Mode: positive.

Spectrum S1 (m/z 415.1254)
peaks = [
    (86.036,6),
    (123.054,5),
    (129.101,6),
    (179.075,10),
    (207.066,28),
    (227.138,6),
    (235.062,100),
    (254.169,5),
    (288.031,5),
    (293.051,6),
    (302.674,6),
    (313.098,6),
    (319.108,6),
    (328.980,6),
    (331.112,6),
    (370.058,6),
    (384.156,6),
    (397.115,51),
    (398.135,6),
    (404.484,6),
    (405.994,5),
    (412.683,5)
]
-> Mass differences fit H2O to 397.115, C6H12O6 to 235.062. No confident formula. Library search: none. Eluted at 4.5 min.

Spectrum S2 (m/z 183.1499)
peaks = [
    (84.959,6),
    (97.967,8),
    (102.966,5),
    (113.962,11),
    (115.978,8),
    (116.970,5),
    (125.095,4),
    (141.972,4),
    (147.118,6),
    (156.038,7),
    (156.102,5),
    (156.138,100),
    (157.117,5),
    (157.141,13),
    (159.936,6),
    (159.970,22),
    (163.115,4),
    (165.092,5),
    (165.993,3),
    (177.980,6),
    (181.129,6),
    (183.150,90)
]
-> Likely formula C10H18N2O ([M+H]+, ion C10H19N2O+). This scan alone may not settle the call. Eluted at 4.6 min.
Assigned peaks: 125.095 C8H13O+ | 156.138 C9H18NO+ | 183.150 precursor

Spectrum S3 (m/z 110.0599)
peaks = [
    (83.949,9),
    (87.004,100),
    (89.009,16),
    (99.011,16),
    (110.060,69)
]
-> Best ion formula, uncertain: C6H8NO+. Some main peaks are unassigned, so the spectrum may be mixed. Eluted at 4.3 min.

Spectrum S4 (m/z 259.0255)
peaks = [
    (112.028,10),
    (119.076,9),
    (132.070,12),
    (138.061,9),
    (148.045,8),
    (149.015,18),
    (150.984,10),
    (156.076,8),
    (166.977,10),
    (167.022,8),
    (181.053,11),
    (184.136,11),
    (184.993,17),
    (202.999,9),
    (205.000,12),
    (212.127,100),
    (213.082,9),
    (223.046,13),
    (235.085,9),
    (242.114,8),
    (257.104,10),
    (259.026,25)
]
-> Best ion formula, uncertain: C13H8ClN2O2+. This scan alone may not settle the call. Some main peaks are unassigned, so the spectrum may be mixed. Eluted at 4.3 min.

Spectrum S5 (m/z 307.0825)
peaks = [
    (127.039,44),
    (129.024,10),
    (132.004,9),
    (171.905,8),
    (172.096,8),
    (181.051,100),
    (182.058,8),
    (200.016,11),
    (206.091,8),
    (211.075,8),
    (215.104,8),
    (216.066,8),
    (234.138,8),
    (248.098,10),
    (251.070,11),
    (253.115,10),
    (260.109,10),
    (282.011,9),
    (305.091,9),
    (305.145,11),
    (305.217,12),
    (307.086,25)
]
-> Best ion formula, uncertain: C15H15O7+. Eluted at 4.3 min.
Assigned peaks: 127.039 C6H7O3+ | 181.051 C9H9O4+ | 211.075 C14H11O2+

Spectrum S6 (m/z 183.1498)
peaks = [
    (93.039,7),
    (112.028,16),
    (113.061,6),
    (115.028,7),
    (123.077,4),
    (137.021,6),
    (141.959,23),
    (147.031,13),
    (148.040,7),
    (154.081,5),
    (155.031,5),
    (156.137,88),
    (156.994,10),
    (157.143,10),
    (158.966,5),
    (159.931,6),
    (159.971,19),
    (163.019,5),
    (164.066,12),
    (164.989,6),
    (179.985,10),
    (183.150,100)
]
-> The ion is C10H19N2O+. This scan alone may not settle the call. Eluted at 4.7 min.

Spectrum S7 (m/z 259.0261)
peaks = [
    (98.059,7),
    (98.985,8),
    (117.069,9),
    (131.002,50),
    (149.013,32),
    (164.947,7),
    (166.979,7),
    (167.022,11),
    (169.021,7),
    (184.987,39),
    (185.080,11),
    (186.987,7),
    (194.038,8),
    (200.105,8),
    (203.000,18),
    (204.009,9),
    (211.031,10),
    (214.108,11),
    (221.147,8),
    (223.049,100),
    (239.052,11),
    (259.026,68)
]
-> Likely iron adduct ion: FeC9H15O5+. This scan alone may not settle the call. Eluted at 4.8 min.

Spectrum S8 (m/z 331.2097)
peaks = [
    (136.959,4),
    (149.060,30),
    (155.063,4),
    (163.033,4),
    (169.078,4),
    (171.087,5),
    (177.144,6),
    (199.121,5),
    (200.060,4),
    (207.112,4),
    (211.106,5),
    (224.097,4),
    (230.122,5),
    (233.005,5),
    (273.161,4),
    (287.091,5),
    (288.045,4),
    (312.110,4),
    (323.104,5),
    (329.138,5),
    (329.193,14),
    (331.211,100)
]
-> By mass alone: 171.087 C6H11N4O2+. No confident formula. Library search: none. Eluted at 4.8 min.

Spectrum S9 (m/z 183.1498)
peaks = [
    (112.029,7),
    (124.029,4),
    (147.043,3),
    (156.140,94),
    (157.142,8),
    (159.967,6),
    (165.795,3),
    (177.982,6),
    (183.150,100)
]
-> Likely formula C10H18N2O ([M+H]+, ion C10H19N2O+). This scan alone may not settle the call. Eluted at 4.7 min.
Assigned peaks: 156.140 C9H18NO+ | 183.150 precursor

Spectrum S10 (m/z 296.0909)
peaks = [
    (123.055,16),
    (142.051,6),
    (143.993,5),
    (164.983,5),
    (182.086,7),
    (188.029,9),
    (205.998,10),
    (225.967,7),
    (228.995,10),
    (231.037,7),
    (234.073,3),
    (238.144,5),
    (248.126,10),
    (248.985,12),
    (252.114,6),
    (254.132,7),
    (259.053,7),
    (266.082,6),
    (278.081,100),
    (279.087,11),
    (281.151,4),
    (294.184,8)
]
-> Mass differences fit H2O to 278.081. Formula candidates: C9H18N3O6S+ 0.24. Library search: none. Eluted at 5.0 min.

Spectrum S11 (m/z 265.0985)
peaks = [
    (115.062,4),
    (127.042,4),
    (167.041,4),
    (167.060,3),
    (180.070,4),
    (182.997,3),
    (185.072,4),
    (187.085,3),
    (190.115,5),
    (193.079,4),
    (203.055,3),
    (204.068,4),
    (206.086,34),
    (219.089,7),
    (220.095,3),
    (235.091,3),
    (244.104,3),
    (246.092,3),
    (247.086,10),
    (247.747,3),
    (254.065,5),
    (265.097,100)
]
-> The ion is C16H13N2O2+. This scan alone may not settle the call. Eluted at 4.4 min.

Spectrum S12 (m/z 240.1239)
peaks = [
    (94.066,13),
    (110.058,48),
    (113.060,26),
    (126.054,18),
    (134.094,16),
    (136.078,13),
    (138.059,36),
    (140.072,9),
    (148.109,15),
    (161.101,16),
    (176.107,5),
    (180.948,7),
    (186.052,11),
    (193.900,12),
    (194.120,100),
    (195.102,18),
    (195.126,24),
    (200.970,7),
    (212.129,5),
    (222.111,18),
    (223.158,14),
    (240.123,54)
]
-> The ion is C12H18NO4+. This scan alone may not settle the call. Eluted at 4.9 min.

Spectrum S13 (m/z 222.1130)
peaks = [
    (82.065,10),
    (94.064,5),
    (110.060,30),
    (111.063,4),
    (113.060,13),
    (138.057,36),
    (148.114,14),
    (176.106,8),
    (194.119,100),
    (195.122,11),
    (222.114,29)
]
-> Likely formula C12H15NO3 ([M+H]+, ion C12H16NO3+). Eluted at 4.8 min.
Assigned peaks: 82.065 C5H8N+ | 94.064 C6H8N+ | 110.060 C6H8NO+ | 113.060 C6H9O2+ | 176.106 C11H14NO+ | 194.119 C11H16NO2+ | 222.114 precursor

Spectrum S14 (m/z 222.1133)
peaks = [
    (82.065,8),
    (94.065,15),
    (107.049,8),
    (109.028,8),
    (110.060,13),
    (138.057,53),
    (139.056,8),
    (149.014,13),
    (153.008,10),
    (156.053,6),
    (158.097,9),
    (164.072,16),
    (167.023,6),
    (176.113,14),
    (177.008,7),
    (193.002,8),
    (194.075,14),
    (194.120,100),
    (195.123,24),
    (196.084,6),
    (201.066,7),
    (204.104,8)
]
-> The ion is C12H16NO3+. This scan alone may not settle the call. Eluted at 4.9 min.

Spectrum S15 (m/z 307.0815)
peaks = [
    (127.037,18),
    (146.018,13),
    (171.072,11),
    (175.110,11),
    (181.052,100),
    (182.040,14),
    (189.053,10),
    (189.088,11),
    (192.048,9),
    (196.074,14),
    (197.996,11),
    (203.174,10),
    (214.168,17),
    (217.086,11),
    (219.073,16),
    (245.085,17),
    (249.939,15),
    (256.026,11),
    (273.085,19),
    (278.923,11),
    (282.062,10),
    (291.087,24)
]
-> Best ion formula, uncertain: C15H15O7+. This scan alone may not settle the call. Some main peaks are unassigned, so the spectrum may be mixed. Eluted at 4.3 min.

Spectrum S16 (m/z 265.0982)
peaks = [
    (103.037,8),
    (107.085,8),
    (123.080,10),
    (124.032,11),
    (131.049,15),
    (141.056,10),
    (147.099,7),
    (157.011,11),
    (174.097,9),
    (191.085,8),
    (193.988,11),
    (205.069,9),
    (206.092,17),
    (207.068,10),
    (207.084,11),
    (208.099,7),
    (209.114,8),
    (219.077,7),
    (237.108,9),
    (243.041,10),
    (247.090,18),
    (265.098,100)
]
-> The ion is C16H13N2O2+. This scan alone may not settle the call. Eluted at 4.4 min.

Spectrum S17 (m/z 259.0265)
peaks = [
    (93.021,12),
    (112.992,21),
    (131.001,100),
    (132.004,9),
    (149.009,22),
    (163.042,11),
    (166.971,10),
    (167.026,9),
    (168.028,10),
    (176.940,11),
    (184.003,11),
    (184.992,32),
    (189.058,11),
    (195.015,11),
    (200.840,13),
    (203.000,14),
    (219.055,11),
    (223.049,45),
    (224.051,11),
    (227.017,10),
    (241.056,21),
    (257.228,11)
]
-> Likely iron adduct ion: FeC9H15O5+. This scan alone may not settle the call. Eluted at 4.9 min.

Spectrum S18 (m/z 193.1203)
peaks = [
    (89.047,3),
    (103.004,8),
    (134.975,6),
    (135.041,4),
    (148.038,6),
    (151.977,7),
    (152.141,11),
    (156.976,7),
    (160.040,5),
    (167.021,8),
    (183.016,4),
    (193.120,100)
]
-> The ion is C10H18NaO2+. This ion alone may not settle the call. Eluted at 5.0 min.

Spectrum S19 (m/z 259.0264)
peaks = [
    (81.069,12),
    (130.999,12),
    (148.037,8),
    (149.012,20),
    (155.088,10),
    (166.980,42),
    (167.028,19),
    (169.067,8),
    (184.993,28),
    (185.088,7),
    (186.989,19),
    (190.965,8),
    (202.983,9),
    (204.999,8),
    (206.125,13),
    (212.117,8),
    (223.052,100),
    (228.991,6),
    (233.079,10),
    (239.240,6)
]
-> Likely iron adduct ion: FeC9H15O5+. This scan alone may not settle the call. Eluted at 4.7 min.

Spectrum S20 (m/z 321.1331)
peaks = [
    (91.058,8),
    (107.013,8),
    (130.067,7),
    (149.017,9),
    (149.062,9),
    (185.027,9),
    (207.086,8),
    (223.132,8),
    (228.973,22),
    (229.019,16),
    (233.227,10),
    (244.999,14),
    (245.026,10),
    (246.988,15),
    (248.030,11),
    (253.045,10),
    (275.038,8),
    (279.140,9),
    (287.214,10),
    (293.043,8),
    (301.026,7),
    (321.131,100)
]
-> Best ion formula, uncertain: C15H22NaO6+. This ion alone may not settle the call. Eluted at 4.4 min.

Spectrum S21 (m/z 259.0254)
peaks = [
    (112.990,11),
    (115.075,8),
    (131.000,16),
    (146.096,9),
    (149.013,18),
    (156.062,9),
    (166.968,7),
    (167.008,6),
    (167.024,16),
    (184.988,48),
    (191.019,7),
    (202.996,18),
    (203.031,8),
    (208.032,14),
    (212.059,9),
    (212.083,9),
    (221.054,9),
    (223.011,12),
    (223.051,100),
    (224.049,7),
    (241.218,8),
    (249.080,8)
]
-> Likely iron adduct ion: FeC9H15O5+. This scan alone may not settle the call. Eluted at 4.9 min.

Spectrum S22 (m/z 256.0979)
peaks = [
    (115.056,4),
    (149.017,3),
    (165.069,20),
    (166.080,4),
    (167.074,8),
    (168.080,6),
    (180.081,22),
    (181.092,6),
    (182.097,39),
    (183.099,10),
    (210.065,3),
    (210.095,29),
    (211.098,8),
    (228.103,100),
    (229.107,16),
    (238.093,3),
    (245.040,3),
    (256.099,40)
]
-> Likely formula C15H13NO3 ([M+H]+, ion C15H14NO3+). This scan alone may not settle the call. Eluted at 5.0 min.
Assigned peaks: 168.080 C12H10N+ | 180.081 C13H10N+ | 182.097 C13H12N+ | 228.103 C14H14NO2+ | 256.099 precursor

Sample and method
Organism: Mus musculus
Mass spectrometer: maXis
Material: liver
Treatment: poly I:C, Streptococcus
Dataset: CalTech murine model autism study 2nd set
